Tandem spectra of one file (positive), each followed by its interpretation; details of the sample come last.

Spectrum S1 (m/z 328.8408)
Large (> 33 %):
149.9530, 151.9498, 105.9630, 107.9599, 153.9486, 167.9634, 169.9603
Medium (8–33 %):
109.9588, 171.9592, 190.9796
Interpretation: Likely inorganic or metal-containing ion. Confidence 0.80.

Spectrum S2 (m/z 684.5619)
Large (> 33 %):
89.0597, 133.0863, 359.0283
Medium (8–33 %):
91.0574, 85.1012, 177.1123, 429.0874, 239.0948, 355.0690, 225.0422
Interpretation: [M+NH4]+ of C36H74O10; a weak lead is CCCCCCCCCCCCCCCCCCOCCOCCOCCOCCOCCOCCOCCOCCOCCO or something close to it. Class: Organooxygen compounds. Confidence 0.51.
Peaks:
85.1012 = C6H13+
Candidates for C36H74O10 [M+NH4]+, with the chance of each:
CCCCCCCCCCCCCCCCCCOCCOCCOCCOCCOCCOCCOCCOCCOCCO (37%)
other (63%)

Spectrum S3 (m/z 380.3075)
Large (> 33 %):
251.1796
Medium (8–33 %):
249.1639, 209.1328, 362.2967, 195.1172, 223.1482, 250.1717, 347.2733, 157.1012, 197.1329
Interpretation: Mass differences fit H2O to 362.2967. No formula scored well. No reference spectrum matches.

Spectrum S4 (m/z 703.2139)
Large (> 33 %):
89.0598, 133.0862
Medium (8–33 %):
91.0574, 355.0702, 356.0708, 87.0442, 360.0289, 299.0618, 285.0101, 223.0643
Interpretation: No formula scored well. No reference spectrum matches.

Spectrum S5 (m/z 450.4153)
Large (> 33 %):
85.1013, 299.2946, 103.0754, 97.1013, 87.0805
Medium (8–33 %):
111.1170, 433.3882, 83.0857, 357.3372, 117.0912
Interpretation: C25H56NO5+; most likely C25H52O5 as [M+NH4]+. No structure assigned. Confidence 0.87.
Peaks:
83.0857 = C6H11+
85.1013 = C6H13+
87.0805 = C5H11O+
97.1013 = C7H13+
103.0754 = C5H11O2+
111.1170 = C8H15+
117.0912 = C6H13O2+
357.3372 = C22H45O3+
433.3882 = C25H53O5+

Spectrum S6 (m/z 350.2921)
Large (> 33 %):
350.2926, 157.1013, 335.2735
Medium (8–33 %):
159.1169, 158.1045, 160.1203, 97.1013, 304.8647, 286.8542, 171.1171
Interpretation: No formula scored well. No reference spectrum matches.

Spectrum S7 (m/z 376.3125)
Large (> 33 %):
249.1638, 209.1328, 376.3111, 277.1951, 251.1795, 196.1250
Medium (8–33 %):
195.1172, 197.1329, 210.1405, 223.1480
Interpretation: No formula scored well. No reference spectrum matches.

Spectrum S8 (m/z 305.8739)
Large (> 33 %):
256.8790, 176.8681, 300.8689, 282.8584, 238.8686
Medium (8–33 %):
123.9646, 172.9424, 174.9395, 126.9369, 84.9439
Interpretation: Likely inorganic or metal-containing ion. Confidence 0.80.

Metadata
Instrument: Q Exactive
Preparation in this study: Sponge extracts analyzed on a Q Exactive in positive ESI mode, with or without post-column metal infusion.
Method: positive mode, Fe/Cu/Zn infusion
Material: sponge extract
Data set: 06102022 QE pos-mode
Accession: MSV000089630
